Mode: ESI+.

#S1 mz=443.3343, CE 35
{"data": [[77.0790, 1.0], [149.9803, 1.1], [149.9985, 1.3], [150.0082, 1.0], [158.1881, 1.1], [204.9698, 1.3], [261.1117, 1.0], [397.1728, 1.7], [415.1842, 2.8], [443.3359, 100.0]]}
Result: Ion formula C23H48NaO6+; adduct and structure open. Another ion of the same compound would help confirm this. Retention time: 687 s.

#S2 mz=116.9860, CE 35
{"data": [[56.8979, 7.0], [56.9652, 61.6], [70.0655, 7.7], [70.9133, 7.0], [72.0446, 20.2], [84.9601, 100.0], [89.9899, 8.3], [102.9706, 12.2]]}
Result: Reads as inorganic or metal-containing ion. Confidence 0.80. Retention time: 687 s.

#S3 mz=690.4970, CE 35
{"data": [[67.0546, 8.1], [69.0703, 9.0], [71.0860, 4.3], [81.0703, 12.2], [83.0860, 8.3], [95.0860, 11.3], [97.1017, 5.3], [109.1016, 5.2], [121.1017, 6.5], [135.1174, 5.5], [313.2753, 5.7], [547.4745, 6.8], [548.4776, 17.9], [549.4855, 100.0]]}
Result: By mass alone: 135.1174 C10H15+, 121.1017 C9H13+, 109.1016 C8H13+, 97.1017 C7H13+, 95.0860 C7H11+, 83.0860 C6H11+, 81.0703 C6H9+, 69.0703 C5H9+, 67.0546 C5H7+. The spectrum may be mixed. Retention time: 688 s.

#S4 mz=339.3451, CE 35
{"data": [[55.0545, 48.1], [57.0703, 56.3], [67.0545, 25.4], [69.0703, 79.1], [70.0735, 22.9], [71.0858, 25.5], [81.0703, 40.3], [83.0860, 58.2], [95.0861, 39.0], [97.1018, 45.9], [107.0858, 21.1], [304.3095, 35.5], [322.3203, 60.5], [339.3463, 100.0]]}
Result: Tentatively the lipid FA 22:1 amide (C22H43NO, [M+H]+). What was isolated is the M+1 isotope of that ion. Confidence 0.91. Retention time: 688 s.

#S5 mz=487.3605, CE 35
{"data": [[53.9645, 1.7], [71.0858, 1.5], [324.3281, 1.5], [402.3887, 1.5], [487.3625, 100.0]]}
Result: Best ion formula, uncertain: C25H52NaO7+. Another ion of the same compound would help confirm this. Retention time: 688 s.

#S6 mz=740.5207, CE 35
{"data": [[57.0703, 7.5, "C4H9+"], [67.0546, 10.2, "C5H7+"], [69.0703, 10.0, "C5H9+"], [71.0860, 8.0, "C5H11+"], [81.0704, 12.4, "C6H9+"], [83.0859, 8.7, "C6H11+"], [95.0861, 12.3, "C7H11+"], [120.9667, 86.1], [164.0089, 100.0, "C2H8NNaO4P+"], [551.5032, 7.6, "C33H68NaO4+"], [577.5206, 30.4], [599.5027, 39.0, "C37H68NaO4+"], [697.4795, 36.0, "C37H71NaO8P+ loss of C2H5N"], [740.5217, 84.7, "C39H76NNaO8P+ (precursor)"]]}
Result: Likely formula C39H76NO8P ([M+Na]+, ion C39H76NNaO8P+). Class: Glycerophospholipids. Confidence 0.88. Retention time: 688 s.

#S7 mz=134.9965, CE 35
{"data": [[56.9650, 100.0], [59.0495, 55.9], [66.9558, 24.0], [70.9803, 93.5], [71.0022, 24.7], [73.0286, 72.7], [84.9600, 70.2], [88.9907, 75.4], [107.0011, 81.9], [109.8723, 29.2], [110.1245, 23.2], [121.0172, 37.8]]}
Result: Reads as metal adduct ion. Confidence 0.85. Retention time: 688 s.

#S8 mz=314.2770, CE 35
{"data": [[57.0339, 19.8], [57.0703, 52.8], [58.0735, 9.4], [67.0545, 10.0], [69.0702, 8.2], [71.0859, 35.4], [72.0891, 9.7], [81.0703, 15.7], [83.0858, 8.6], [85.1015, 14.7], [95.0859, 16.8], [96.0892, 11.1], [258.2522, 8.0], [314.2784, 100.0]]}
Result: Ion formula C19H37O3+; adduct and structure open. What was isolated is the M+1 isotope of that ion. Confidence 0.93. Retention time: 690 s.

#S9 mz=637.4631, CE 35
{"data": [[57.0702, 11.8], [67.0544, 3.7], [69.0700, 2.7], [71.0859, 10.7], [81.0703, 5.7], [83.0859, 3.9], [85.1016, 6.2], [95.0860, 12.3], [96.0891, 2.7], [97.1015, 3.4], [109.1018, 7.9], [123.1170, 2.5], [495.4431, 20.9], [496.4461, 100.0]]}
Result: Ion formula C33H67NO8P+; adduct and structure open. What was isolated is the M+1 isotope of that ion. Retention time: 690 s.

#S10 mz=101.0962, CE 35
{"data": [[55.0545, 4.6, "C4H7+ loss of C2H6O"], [59.0495, 100.0, "C3H7O+ loss of C3H6"], [69.0702, 13.8, "C5H9+ loss of CH4O"], [101.0965, 13.5, "C6H13O+ (precursor)"]]}
Result: Likely formula C6H12O ([M+H]+, ion C6H13O+). Confidence 0.86. Retention time: 690 s.
Chance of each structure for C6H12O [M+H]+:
0.30 Methyl isobutyl ketone, CC(=O)CC(C)C
0.21 1-methoxypent-1-ene, CCCC=COC
0.07 1-methoxy-3-methylbut-1-ene, COC=CC(C)C
0.42 not listed

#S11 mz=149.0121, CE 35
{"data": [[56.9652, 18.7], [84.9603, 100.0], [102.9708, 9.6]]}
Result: Reads as calcium adduct ion (CaC3H9O4+). Confidence 0.96. Retention time: 690 s.

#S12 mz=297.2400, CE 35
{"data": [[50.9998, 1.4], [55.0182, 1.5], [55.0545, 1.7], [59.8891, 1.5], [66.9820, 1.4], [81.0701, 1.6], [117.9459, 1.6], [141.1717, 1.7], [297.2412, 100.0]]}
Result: Ion formula C16H34NaO3+; adduct and structure open. Another ion of the same compound would help confirm this. Retention time: 692 s.

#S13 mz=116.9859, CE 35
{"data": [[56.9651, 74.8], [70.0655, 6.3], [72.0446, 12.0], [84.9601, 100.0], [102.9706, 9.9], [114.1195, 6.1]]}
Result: Reads as inorganic or metal-containing ion. Confidence 0.80. Retention time: 693 s.

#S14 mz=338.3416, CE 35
{"data": [[55.0546, 29.8, "C4H7+"], [57.0703, 42.1, "C4H9+"], [69.0703, 86.7, "C5H9+"], [71.0859, 29.4, "C5H11+"], [81.0704, 39.5, "C6H9+"], [83.0860, 66.9, "C6H11+"], [95.0861, 40.4, "C7H11+"], [97.1017, 52.2, "C7H13+"], [109.1015, 26.5, "C8H13+"], [135.1174, 25.8, "C10H15+"], [149.1330, 21.2, "C11H17+"], [303.3060, 33.1, "C22H39+ loss of H2O + NH3"], [321.3167, 47.4, "C22H41O+ loss of NH3"], [338.3428, 100.0, "C22H44NO+ (precursor)"]]}
Result: Likely formula C22H43NO ([M+H]+, ion C22H44NO+). Confidence 0.94. Retention time: 693 s.

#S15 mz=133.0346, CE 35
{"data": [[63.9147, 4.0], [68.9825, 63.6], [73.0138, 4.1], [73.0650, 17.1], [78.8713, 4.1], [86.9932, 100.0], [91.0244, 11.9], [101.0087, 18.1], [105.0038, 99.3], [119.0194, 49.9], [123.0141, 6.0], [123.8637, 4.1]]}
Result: Reads as magnesium adduct ion (MgC3H9O4+). Confidence 0.97. Retention time: 693 s.

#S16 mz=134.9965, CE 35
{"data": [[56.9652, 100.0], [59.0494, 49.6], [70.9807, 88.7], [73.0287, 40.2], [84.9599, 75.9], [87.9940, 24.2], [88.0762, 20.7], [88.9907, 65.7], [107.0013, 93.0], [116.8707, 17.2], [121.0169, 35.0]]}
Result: Reads as metal adduct ion. Confidence 0.85. Retention time: 694 s.

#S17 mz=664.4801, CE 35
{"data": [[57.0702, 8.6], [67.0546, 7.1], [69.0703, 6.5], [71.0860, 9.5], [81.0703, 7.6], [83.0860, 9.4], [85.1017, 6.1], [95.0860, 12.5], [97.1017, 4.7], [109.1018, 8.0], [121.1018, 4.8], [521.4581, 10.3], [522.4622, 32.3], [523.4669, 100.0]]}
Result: By mass alone: 109.1018 C8H13+, 95.0860 C7H11+, 85.1017 C6H13+, 83.0860 C6H11+, 81.0703 C6H9+, 71.0860 C5H11+, 69.0703 C5H9+, 67.0546 C5H7+, 57.0702 C4H9+. Retention time: 694 s.

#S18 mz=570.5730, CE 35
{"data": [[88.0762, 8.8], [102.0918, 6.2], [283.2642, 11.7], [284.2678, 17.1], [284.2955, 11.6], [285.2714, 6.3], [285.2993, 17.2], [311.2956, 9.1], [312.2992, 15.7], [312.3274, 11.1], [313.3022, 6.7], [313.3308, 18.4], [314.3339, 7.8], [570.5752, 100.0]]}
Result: Best ion formula, uncertain: C36H74NO3+. What was isolated is the M+2 isotope of that ion. Retention time: 694 s.

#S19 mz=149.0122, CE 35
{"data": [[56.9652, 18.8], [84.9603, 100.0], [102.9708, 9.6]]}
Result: Reads as calcium adduct ion (CaC3H9O4+). Confidence 0.96. Retention time: 695 s.

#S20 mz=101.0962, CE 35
{"data": [[55.0544, 6.3, "C4H7+ loss of C2H6O"], [59.0495, 100.0, "C3H7O+ loss of C3H6"], [69.0703, 12.6, "C5H9+ loss of CH4O"], [101.0966, 15.1, "C6H13O+ (precursor)"]]}
Result: Likely formula C6H12O ([M+H]+, ion C6H13O+). Class: Organooxygen compounds. Confidence 0.86. Retention time: 695 s.
Chance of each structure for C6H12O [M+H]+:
0.30 Methyl isobutyl ketone, CC(=O)CC(C)C
0.21 1-methoxypent-1-ene, CCCC=COC
0.07 1-methoxy-3-methylbut-1-ene, COC=CC(C)C
0.42 not listed

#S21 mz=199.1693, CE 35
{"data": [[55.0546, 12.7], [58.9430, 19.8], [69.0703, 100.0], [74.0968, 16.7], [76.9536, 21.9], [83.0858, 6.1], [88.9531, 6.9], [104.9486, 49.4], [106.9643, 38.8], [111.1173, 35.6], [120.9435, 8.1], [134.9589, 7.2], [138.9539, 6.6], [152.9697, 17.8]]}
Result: Ion formula C12H23O2+; adduct and structure open. Much of the strong signal is not assigned to this ion. Retention time: 696 s.

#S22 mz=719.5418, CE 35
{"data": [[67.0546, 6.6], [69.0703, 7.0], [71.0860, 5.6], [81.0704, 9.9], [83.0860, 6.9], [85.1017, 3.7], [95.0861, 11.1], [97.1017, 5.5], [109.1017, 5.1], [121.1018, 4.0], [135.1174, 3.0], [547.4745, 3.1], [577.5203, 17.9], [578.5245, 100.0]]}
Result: Ion formula C39H77NO8P+; adduct and structure open. What was isolated is the M+1 isotope of that ion. Retention time: 696 s.

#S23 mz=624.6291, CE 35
{"data": [[57.0703, 2.4, "C4H9+"], [69.0703, 1.2], [70.0655, 3.3, "C4H8N+"], [71.0860, 2.7, "C5H11+"], [88.0762, 7.4, "C4H10NO+"], [102.0918, 5.9, "C5H12NO+"], [311.2957, 52.1, "C20H39O2+"], [312.3271, 1.4], [340.3588, 58.1, "C22H46NO+"], [358.3693, 4.3, "C22H48NO2+"], [624.6314, 100.0, "C40H82NO3+ (precursor)"]]}
Result: Tentatively 2-[2-hydroxyethyl(octadecyl)amino]ethyl octadecanoate, CCCCCCCCCCCCCCCCCCN(CCO)CCOC(=O)CCCCCCCCCCCCCCCCC or a related isomer (C40H81NO3, [M+H]+). Confidence 0.69. Retention time: 696 s.
Chance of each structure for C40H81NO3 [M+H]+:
0.69 2-[2-hydroxyethyl(octadecyl)amino]ethyl octadecanoate, CCCCCCCCCCCCCCCCCCN(CCO)CCOC(=O)CCCCCCCCCCCCCCCCC
0.31 not listed

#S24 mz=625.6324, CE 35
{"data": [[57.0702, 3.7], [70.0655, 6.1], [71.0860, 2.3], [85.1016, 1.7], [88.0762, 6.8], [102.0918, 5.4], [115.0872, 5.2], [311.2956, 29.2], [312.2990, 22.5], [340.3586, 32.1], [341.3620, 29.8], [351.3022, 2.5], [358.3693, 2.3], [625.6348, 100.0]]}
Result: Tentatively 2-[2-hydroxyethyl(octadecyl)amino]ethyl octadecanoate, CCCCCCCCCCCCCCCCCCN(CCO)CCOC(=O)CCCCCCCCCCCCCCCCC or a related isomer (C40H81NO3, [M+H]+). Class: Fatty Acyls. What was isolated is the M+1 isotope of that ion. Confidence 0.65. Retention time: 696 s.

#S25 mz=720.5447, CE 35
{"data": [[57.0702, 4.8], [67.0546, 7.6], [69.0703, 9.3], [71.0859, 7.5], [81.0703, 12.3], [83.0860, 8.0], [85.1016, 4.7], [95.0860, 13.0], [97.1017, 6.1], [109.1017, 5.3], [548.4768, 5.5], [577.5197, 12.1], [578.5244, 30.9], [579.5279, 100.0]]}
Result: Best ion formula, uncertain: C39H77NO8P+. What was isolated is the M+2 isotope of that ion. Confidence 0.61. Retention time: 697 s.

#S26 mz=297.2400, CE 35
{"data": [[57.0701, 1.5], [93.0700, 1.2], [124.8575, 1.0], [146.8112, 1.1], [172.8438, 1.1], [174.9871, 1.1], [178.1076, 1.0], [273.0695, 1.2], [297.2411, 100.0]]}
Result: Ion formula C16H34NaO3+; adduct and structure open. Another ion of the same compound would help confirm this. Retention time: 697 s.

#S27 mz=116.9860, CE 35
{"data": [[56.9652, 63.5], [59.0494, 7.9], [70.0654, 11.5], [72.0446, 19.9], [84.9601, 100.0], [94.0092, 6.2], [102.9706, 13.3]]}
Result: Reads as inorganic or metal-containing ion. Confidence 0.80. Retention time: 698 s.

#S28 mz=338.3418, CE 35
{"data": [[55.0546, 36.2, "C4H7+"], [57.0702, 48.0, "C4H9+"], [69.0703, 73.6, "C5H9+"], [71.0859, 34.9, "C5H11+"], [81.0703, 39.0, "C6H9+"], [83.0860, 72.4, "C6H11+"], [95.0860, 43.1, "C7H11+"], [97.1017, 69.1, "C7H13+"], [135.1172, 29.9, "C10H15+"], [293.1795, 30.6], [303.3060, 35.2, "C22H39+ loss of H2O + NH3"], [311.1906, 32.5], [321.3162, 38.9, "C22H41O+ loss of NH3"], [338.3430, 100.0, "C22H44NO+ (precursor)"]]}
Result: Likely formula C22H43NO ([M+H]+, ion C22H44NO+). Class: Fatty Acyls. Confidence 0.92. Retention time: 698 s.

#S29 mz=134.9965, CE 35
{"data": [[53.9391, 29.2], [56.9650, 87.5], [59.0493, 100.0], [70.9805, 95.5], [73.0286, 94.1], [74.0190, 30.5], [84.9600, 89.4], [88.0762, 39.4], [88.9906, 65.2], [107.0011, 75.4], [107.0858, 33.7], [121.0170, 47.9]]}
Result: Reads as metal adduct ion. Confidence 0.85. Retention time: 699 s.

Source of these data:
Organism or sample type: Vibrio cholerae
Acquired on: Thermo Fusion Orbitrap
Strain: N16961 background
Method: rp pos
Material: bacterial cells
This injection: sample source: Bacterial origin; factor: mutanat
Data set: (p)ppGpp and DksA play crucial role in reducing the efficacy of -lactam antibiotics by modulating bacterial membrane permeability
